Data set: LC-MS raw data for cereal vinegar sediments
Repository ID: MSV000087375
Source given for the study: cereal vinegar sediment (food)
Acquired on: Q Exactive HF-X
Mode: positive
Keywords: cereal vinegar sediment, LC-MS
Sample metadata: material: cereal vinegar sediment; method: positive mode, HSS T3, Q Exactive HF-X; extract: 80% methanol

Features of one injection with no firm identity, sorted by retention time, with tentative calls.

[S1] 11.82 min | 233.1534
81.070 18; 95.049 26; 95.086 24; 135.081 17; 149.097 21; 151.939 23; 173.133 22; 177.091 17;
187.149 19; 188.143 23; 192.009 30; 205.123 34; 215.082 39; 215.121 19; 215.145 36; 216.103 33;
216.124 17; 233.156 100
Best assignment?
Ion formula C15H21O2+; adduct and structure open.

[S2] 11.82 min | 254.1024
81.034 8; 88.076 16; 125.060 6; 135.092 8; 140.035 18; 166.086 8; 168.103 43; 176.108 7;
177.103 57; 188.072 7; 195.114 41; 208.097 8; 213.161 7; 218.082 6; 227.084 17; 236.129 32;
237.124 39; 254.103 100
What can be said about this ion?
Tentative composition C12H16NO5+. Another ion of the same compound would help confirm this.

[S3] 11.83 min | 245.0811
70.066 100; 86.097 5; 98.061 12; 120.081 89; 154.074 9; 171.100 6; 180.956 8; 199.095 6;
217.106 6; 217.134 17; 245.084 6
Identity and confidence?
Fragments with one fitting formula: 98.061 C5H8NO+, 70.066 C4H8N+. Often a marker: 70.066 (proline immonium); isomers are possible.

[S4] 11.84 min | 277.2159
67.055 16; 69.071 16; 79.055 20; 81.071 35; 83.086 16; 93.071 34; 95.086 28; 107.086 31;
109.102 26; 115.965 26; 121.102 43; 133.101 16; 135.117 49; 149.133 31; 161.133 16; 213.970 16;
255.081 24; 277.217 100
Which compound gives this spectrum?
Fragments with one fitting formula: 161.133 C12H17+, 149.133 C11H17+, 135.117 C10H15+, 133.101 C10H13+, 121.102 C9H13+, 109.102 C8H13+, 107.086 C8H11+, 95.086 C7H11+, 93.071 C7H9+, 83.086 C6H11+, 81.071 C6H9+, 79.055 C6H7+, 69.071 C5H9+, 67.055 C5H7+.

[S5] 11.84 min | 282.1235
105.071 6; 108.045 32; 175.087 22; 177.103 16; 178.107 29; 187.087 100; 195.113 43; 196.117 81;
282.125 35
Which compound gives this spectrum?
Tentative composition C16H16N3O2+.
Peaks: 282.125 = precursor; 187.087 = C11H11N2O+ (C5H5NO lost); 177.103 = C10H13N2O+; 175.087 = C10H11N2O+; 108.045 = C6H6NO+; 105.071 = C8H9+

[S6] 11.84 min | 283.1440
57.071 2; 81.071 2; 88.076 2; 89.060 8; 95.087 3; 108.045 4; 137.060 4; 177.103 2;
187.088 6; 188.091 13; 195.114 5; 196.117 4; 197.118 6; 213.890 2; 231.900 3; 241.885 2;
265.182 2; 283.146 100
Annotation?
Tentative composition C17H19N2O2+. Another ion of the same compound would help confirm this.
Peaks: 283.146 = precursor; 195.114 = C10H15N2O2+ (C7H4 lost); 187.088 = C11H11N2O+ (C6H8O lost); 177.103 = C10H13N2O+; 137.060 = C8H9O2+; 108.045 = C6H6NO+; 95.087 = C7H11+; 88.076 = C4H10NO+; 81.071 = C6H9+; 57.071 = C4H9+

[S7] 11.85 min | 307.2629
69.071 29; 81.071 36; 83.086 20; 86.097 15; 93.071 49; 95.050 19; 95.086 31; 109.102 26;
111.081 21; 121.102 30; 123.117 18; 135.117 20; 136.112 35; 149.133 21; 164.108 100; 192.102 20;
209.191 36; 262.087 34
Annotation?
Fragments with one fitting formula: 149.133 C11H17+, 135.117 C10H15+, 123.117 C9H15+, 121.102 C9H13+, 111.081 C7H11O+, 109.102 C8H13+, 95.086 C7H11+, 95.050 C6H7O+, 93.071 C7H9+, 86.097 C5H12N+, 83.086 C6H11+, 81.071 C6H9+, 69.071 C5H9+.

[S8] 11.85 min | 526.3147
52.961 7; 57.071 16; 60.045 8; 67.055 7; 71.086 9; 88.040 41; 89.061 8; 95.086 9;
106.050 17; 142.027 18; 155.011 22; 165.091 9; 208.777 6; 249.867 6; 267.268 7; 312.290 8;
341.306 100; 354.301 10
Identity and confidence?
Tentatively the lipid LPS 18:0 (C24H48NO9P, [M+H]+).
Peaks: 354.301 = C21H40NO3+; 341.306 = C21H41O3+; 165.091 = C10H13O2+; 155.011 = C3H8O5P+; 142.027 = C2H9NO4P+; 106.050 = C3H8NO3+; 95.086 = C7H11+; 89.061 = C4H9O2+; 88.040 = C3H6NO2+; 71.086 = C5H11+; 67.055 = C5H7+; 60.045 = C2H6NO+; 57.071 = C4H9+

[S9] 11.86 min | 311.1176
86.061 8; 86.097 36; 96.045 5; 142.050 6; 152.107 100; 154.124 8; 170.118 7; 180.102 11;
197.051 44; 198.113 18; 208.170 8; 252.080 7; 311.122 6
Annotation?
Fragments with one fitting formula: 154.124 C9H16NO+, 152.107 C9H14NO+, 142.050 C6H8NO3+, 86.097 C5H12N+, 86.061 C4H8NO+. Often a marker: 86.097 (leucine or isoleucine immonium); isomers are possible.

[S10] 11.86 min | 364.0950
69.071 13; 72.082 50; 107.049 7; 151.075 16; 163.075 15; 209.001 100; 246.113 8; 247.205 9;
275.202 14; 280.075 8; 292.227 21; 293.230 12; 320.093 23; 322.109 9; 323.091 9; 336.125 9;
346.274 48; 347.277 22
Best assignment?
Fragments with one fitting formula: 72.082 C4H10N+, 69.071 C5H9+.

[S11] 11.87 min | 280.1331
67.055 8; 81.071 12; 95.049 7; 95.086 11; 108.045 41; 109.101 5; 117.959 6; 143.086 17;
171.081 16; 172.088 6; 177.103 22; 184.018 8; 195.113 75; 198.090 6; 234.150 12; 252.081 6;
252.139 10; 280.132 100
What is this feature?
Losses from the precursor: CO to 252.139. Fragments with one fitting formula: 172.088 C10H10N3+, 143.086 C11H11+, 109.101 C8H13+, 108.045 C6H6NO+, 95.086 C7H11+, 95.049 C6H7O+, 81.071 C6H9+, 67.055 C5H7+.

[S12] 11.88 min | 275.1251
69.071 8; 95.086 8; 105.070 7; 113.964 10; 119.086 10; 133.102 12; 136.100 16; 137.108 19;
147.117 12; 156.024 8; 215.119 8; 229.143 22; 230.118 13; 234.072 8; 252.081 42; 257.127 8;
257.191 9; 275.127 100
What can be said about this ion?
Tentative composition C14H20NaO4+. Another ion of the same compound would help confirm this.

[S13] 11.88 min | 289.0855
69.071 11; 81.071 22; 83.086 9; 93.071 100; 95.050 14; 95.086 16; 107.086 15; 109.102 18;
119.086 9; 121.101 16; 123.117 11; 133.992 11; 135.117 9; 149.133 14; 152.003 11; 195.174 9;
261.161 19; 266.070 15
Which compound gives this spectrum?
Fragments with one fitting formula: 149.133 C11H17+, 135.117 C10H15+, 123.117 C9H15+, 121.101 C9H13+, 119.086 C9H11+, 109.102 C8H13+, 107.086 C8H11+, 95.086 C7H11+, 95.050 C6H7O+, 93.071 C7H9+, 83.086 C6H11+, 81.071 C6H9+, 69.071 C5H9+.

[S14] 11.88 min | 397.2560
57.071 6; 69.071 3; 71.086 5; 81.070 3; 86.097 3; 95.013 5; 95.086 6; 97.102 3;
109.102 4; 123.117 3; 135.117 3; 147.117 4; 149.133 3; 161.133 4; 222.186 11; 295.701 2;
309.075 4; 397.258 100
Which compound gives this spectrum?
Fragments with one fitting formula: 161.133 C12H17+, 149.133 C11H17+, 135.117 C10H15+, 123.117 C9H15+, 109.102 C8H13+, 97.102 C7H13+, 95.086 C7H11+, 95.013 C5H3O2+, 86.097 C5H12N+, 81.070 C6H9+, 71.086 C5H11+, 69.071 C5H9+, 57.071 C4H9+. Often a marker: 86.097 (leucine or isoleucine immonium); isomers are possible.

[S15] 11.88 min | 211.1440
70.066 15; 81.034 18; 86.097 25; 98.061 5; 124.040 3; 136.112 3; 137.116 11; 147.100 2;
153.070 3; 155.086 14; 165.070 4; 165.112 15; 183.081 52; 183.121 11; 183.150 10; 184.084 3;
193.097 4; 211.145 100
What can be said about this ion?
C11H19N2O2+; most likely C11H18N2O2 as [M+H]+. No structure assigned.
